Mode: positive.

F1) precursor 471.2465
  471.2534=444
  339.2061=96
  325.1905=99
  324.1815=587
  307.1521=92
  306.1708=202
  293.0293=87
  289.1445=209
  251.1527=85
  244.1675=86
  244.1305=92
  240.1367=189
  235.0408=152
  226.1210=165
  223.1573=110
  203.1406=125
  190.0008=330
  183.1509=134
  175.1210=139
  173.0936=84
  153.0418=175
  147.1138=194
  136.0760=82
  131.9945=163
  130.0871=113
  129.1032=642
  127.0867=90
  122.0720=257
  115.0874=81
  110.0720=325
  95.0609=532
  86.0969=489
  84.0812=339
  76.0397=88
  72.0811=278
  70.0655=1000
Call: Fragments with one fitting formula: 136.0760 C8H10NO+, 127.0867 C6H11N2O+, 95.0609 C5H7N2+, 86.0969 C5H12N+, 84.0812 C5H10N+, 76.0397 C2H6NO2+, 72.0811 C4H10N+, 70.0655 C4H8N+. Commonly read as 86.0969 (leucine or isoleucine immonium), 84.0812 (lysine or pipecolate immonium), 70.0655 (proline immonium), though other structures fit. Eluted at 77 s.

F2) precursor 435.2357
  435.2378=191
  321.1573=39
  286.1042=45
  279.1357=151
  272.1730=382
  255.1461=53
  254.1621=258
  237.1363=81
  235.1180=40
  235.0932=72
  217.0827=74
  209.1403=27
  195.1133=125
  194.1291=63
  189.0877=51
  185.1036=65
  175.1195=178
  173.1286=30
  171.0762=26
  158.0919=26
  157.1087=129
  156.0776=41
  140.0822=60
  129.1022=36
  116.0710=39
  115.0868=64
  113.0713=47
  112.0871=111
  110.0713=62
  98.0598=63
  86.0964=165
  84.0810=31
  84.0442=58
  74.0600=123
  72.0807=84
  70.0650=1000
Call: Best ion formula, uncertain: C20H31N6O5+. Eluted at 80 s.
Structure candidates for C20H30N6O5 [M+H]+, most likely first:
  Arg-Pro-Tyr, NC(N)=NCCCC(N)C(=O)N1CCCC1C(=O)NC(Cc1ccc(O)cc1)C(=O)O (19%)
  tyrosylprolylarginine, NC(N)=NCCCC(NC(=O)C1CCCN1C(=O)C(N)Cc1ccc(O)cc1)C(=O)O (16%)
  Pro-Arg-Tyr, NC(N)=NCCCC(NC(=O)C1CCCN1)C(=O)NC(Cc1ccc(O)cc1)C(=O)O (6%)
  Pro-Tyr-Arg, NC(N)=NCCCC(NC(=O)C(Cc1ccc(O)cc1)NC(=O)C1CCCN1)C(=O)O (5%)
  something else (54%)
Peaks:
  435.2378 precursor
  279.1357 C17H17N3O+•
  235.1180 C11H15N4O2+
  235.0932 C9H11N6O2+
  195.1133 C10H15N2O2+
  194.1291 C10H16N3O+
  185.1036 C7H13N4O2+
  175.1195 C6H15N4O2+
  157.1087 C6H13N4O+
  156.0776 C6H10N3O2+
  140.0822 C6H10N3O+
  115.0868 C5H11N2O+
  113.0713 C5H9N2O+
  112.0871 C5H10N3+
  110.0713 C5H8N3+
  98.0598 C5H8NO+
  86.0964 C5H12N+
  84.0442 C4H6NO+
  74.0600 C3H8NO+
  72.0807 C4H10N+
  70.0650 C4H8N+

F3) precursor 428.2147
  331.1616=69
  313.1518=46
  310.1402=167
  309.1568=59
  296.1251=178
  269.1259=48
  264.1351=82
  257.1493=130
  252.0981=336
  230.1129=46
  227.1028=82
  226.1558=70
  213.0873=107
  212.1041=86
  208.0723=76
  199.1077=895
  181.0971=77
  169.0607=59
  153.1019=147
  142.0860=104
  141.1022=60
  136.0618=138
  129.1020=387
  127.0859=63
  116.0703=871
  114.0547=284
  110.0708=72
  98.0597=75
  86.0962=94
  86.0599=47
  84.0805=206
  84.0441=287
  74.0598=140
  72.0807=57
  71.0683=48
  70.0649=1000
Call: Best ion formula, uncertain: C18H30N5O7+. Eluted at 82 s.
Peaks:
  331.1616 C13H23N4O6+ (loss of C5H7NO)
  310.1402 C14H20N3O5+
  264.1351 C13H18N3O3+
  257.1493 C12H21N2O4+
  252.0981 C11H14N3O4+
  230.1129 C9H16N3O4+
  227.1028 C10H15N2O4+
  226.1558 C11H20N3O2+
  213.0873 C9H13N2O4+
  208.0723 C9H10N3O3+
  199.1077 C9H15N2O3+
  181.0971 C9H13N2O2+
  169.0607 C7H9N2O3+
  153.1019 C8H13N2O+
  142.0860 C7H12NO2+
  141.1022 C7H13N2O+
  136.0618 C5H6N5+
  129.1020 C6H13N2O+
  127.0859 C6H11N2O+
  116.0703 C5H10NO2+
  114.0547 C5H8NO2+
  110.0708 C5H8N3+
  98.0597 C5H8NO+
  86.0962 C5H12N+
  86.0599 C4H8NO+
  84.0805 C5H10N+
  84.0441 C4H6NO+
  74.0598 C3H8NO+
  72.0807 C4H10N+
  70.0649 C4H8N+

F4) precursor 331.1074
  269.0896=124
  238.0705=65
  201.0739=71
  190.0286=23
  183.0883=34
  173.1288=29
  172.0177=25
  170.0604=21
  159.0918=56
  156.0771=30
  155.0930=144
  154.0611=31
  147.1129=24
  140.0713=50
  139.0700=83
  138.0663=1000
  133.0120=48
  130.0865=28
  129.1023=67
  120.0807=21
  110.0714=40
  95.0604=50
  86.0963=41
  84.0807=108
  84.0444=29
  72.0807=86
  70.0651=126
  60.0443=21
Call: Fragments with one fitting formula: 159.0918 C10H11N2+, 140.0713 C7H10NO2+, 138.0663 C6H8N3O+, 129.1023 C6H13N2O+, 84.0807 C5H10N+, 72.0807 C4H10N+, 70.0651 C4H8N+. Tentative formulas, best first: C12H19N4O5S+, score 0.17. Eluted at 81 s.

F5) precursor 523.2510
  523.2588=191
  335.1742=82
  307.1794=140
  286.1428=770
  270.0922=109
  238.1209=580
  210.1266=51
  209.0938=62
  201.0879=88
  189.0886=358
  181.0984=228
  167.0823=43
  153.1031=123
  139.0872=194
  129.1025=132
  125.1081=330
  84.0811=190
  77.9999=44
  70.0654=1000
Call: Fragments with one fitting formula: 139.0872 C7H11N2O+, 129.1025 C6H13N2O+, 84.0811 C5H10N+, 70.0654 C4H8N+. Commonly read as 84.0811 (lysine or pipecolate immonium), 70.0654 (proline immonium), though other structures fit. Eluted at 80 s.

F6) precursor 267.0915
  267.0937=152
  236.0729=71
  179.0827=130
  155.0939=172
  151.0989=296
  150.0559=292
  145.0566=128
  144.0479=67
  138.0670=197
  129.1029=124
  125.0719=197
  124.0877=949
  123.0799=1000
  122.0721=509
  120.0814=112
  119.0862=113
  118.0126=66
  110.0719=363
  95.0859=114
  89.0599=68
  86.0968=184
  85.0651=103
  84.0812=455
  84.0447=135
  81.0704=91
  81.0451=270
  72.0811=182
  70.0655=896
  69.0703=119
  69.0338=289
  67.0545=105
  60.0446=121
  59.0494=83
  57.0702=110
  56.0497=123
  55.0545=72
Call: Tentative formulas, best first: C11H15N4O2S+, score 0.76. Top candidate: [M+H]+ of C11H14N4O2S. Under C11H15N4O2S+: main product ions: 144.0479 C6H10NOS+, 138.0670 C6H8N3O+, 124.0877 C6H10N3+, 123.0799 C8H11O+, 122.0721 C6H8N3+, 120.0814 C8H10N+, 119.0862 C9H11+, 110.0719 C5H8N3+, 95.0859 C7H11+, 86.0968 C5H12N+, 85.0651 C5H9O+, 84.0812 C5H10N+, 84.0447 C4H6NO+, 81.0704 C6H9+, 81.0451 C4H5N2+, 72.0811 C4H10N+, 70.0655 C4H8N+, 69.0703 C5H9+, 69.0338 C4H5O+, 67.0545 C5H7+, 60.0446 C2H6NO+, 59.0494 C3H7O+, 57.0702 C4H9+, 56.0497 C3H6N+, 55.0545 C4H7+. Eluted at 82 s.

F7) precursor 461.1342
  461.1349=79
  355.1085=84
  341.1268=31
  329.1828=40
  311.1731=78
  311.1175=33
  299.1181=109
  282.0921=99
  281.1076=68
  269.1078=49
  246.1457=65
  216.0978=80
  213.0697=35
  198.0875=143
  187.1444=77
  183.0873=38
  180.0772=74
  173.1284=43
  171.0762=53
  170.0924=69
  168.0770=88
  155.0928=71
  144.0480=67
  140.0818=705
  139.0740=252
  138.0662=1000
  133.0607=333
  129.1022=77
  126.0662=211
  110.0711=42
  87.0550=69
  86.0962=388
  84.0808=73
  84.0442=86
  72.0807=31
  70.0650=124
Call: Fragments with one fitting formula: 171.0762 C7H11N2O3+, 170.0924 C7H12N3O2+, 155.0928 C6H11N4O+, 140.0818 C6H10N3O+, 138.0662 C6H8N3O+, 129.1022 C6H13N2O+, 126.0662 C5H8N3O+, 87.0550 C3H7N2O+, 86.0962 C5H12N+, 84.0808 C5H10N+, 84.0442 C4H6NO+, 70.0650 C4H8N+. Commonly read as 86.0962 (leucine or isoleucine immonium), though other structures fit. Tentative formulas, best first: C17H25N4O9S+, score 0.10. Eluted at 86 s.

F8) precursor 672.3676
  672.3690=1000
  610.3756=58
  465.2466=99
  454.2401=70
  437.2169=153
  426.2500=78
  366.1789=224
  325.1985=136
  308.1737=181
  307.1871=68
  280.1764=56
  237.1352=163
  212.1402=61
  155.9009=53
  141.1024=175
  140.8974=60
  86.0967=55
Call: Fragments with one fitting formula: 141.1024 C7H13N2O+, 86.0967 C5H12N+. Commonly read as 86.0967 (leucine or isoleucine immonium), though other structures fit. Eluted at 83 s.

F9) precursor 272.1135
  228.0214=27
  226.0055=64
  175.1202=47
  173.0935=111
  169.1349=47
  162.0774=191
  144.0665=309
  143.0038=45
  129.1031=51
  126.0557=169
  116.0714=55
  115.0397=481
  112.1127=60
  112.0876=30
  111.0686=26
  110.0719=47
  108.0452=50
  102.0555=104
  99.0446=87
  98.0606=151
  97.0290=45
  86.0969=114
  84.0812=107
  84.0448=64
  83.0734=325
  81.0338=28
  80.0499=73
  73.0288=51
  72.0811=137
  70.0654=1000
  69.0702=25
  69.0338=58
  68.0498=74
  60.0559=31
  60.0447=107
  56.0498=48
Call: Losses from the precursor: C6H10O4 to 126.0557. Fragments with one fitting formula: 162.0774 C7H8N5+, 112.1127 C7H14N+, 102.0555 C4H8NO2+, 99.0446 C5H7O2+, 98.0606 C5H8NO+, 86.0969 C5H12N+, 84.0812 C5H10N+, 84.0448 C4H6NO+, 80.0499 C5H6N+, 73.0288 C3H5O2+, 72.0811 C4H10N+, 70.0654 C4H8N+, 69.0338 C4H5O+, 68.0498 C4H6N+, 60.0447 C2H6NO+. Commonly read as 70.0654 (proline immonium), though other structures fit. Eluted at 80 s.

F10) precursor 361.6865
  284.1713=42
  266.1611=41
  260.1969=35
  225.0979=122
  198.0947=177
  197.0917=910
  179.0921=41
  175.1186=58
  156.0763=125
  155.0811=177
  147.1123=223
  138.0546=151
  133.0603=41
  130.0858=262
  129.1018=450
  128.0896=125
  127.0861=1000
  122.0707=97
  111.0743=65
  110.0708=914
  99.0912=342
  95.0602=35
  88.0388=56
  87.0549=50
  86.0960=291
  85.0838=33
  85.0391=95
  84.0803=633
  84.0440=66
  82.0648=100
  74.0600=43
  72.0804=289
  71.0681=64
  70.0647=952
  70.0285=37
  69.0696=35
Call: Fragments with one fitting formula: 156.0763 C6H10N3O2+, 147.1123 C6H15N2O2+, 122.0707 C6H8N3+, 110.0708 C5H8N3+, 99.0912 C5H11N2+, 88.0388 C3H6NO2+, 86.0960 C5H12N+, 85.0391 C3H5N2O+, 84.0803 C5H10N+, 84.0440 C4H6NO+, 82.0648 C5H8N+, 72.0804 C4H10N+, 70.0647 C4H8N+. Commonly read as 110.0708 (histidine immonium), 86.0960 (leucine or isoleucine immonium), 84.0803 (lysine or pipecolate immonium), though other structures fit. Eluted at 84 s.

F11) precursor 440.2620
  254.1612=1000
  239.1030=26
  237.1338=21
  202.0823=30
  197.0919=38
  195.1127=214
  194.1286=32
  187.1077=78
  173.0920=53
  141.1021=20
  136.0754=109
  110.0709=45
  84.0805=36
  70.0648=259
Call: Best ion formula, uncertain: C19H34N7O5+. Eluted at 79 s.
Structure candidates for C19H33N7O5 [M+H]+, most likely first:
  CC(NC(=O)C(CCCNC(=N)N)NC(=O)C1CCCN1)C(=O)N1CCCC1C(=O)O (in silico) (4%)
  CC(NC(=O)C(CCCNC(=N)N)NC(=O)C1CCCN1C(=O)C1CCCN1)C(=O)O (in silico) (3%)
  CC(NC(=O)C1CCCN1C(=O)C(CCCNC(=N)N)NC(=O)C1CCCN1)C(=O)O (in silico) (3%)
  something else (90%)
Peaks:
  254.1612 C11H20N5O2+
  195.1127 C10H15N2O2+
  187.1077 C8H15N2O3+
  173.0920 C7H13N2O3+
  136.0754 C8H10NO+
  110.0709 C5H8N3+
  70.0648 C4H8N+

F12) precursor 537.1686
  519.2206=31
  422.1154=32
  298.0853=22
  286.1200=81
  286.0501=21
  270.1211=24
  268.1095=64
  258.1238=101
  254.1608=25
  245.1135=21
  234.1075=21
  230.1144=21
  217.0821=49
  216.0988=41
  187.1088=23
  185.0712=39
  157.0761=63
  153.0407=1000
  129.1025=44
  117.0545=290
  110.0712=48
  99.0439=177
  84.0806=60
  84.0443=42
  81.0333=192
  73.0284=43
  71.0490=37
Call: Best ion formula, uncertain: C20H25N8O10+. This ion alone may not settle the call. Eluted at 78 s.
Peaks:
  258.1238 C14H16N3O2+
  217.0821 C8H13N2O5+
  157.0761 C10H9N2+
  153.0407 C5H5N4O2+
  129.1025 C6H13N2O+
  117.0545 C5H9O3+
  110.0712 C5H8N3+
  99.0439 C5H7O2+
  84.0806 C5H10N+
  84.0443 C4H6NO+
  81.0333 C5H5O+
  73.0284 C3H5O2+

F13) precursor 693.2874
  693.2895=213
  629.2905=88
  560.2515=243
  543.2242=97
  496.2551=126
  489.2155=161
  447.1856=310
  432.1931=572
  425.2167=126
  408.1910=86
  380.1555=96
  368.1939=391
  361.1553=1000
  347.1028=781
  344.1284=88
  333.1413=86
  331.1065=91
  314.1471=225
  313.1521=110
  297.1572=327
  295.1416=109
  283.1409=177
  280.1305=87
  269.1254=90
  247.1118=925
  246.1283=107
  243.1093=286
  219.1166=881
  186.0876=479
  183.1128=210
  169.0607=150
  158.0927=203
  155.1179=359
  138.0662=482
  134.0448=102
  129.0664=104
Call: Fragments with one fitting formula: 169.0607 C7H9N2O3+, 155.1179 C8H15N2O+, 138.0662 C6H8N3O+. Eluted at 81 s.

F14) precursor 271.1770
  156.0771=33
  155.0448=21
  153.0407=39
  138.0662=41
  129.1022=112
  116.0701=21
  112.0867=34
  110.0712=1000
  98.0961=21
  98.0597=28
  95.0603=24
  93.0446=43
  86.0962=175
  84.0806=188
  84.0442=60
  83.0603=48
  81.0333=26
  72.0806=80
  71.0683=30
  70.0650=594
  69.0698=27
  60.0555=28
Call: Best ion formula, uncertain: C12H23N4O3+. Class: Carboxylic acids and derivatives. Eluted at 77 s.
Peaks:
  138.0662 C6H8N3O+
  129.1022 C6H13N2O+
  110.0712 C5H8N3+
  93.0446 C5H5N2+
  86.0962 C5H12N+
  84.0806 C5H10N+
  84.0442 C4H6NO+
  83.0603 C4H7N2+
  72.0806 C4H10N+
  70.0650 C4H8N+

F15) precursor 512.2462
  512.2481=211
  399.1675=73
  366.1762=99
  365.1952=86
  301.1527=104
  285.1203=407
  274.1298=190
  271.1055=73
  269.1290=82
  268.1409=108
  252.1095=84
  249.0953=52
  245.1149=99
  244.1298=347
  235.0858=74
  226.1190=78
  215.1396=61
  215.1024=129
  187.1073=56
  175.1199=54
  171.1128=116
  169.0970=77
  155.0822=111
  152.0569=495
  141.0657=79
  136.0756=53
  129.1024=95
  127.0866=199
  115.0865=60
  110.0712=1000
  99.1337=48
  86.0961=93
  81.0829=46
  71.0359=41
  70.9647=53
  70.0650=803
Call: Best ion formula, uncertain: C21H34N7O8+. This ion alone may not settle the call. Eluted at 84 s.
Peaks:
  512.2481 precursor
  399.1675 C20H23N4O5+
  366.1762 C16H24N5O5+
  274.1298 C13H16N5O2+
  269.1290 C16H17N2O2+
  268.1409 C11H18N5O3+
  252.1095 C10H14N5O3+
  245.1149 C11H13N6O+
  235.0858 C15H11N2O+
  226.1190 C10H16N3O3+
  215.1396 C10H19N2O3+
  215.1024 C9H15N2O4+
  187.1073 C8H15N2O3+
  171.1128 C8H15N2O2+
  169.0970 C8H13N2O2+
  155.0822 C7H11N2O2+
  152.0569 C5H6N5O+
  141.0657 C6H9N2O2+
  136.0756 C8H10NO+
  129.1024 C6H13N2O+
  127.0866 C6H11N2O+
  115.0865 C5H11N2O+
  110.0712 C5H8N3+
  86.0961 C5H12N+
  70.0650 C4H8N+

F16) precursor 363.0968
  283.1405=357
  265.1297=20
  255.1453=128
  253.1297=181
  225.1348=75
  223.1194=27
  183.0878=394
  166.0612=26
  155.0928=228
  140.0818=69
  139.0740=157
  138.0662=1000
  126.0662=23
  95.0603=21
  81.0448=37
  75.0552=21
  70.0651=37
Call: Losses from the precursor: SO3 to 283.1405. Fragments with one fitting formula: 155.0928 C6H11N4O+, 140.0818 C6H10N3O+, 138.0662 C6H8N3O+. Tentative formulas, best first: C12H19N4O7S+, score 0.15. Eluted at 81 s.

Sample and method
Organism: Burkholderia
Instrument: Orbitrap ID-X
Medium: M20
Extract: XAD resin
Method: Orbitrap ID-X LC-MS/MS
Study: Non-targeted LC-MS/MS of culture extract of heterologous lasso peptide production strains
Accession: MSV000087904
